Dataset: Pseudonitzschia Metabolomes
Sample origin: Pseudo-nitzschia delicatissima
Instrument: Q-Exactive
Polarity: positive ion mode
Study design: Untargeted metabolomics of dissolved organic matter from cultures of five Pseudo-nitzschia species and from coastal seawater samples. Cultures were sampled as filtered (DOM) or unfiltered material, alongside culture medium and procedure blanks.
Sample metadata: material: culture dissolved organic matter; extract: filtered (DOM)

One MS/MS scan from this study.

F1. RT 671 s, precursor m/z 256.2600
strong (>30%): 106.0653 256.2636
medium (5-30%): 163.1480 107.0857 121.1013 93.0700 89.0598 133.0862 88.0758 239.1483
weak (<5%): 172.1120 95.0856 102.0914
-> Not annotated.
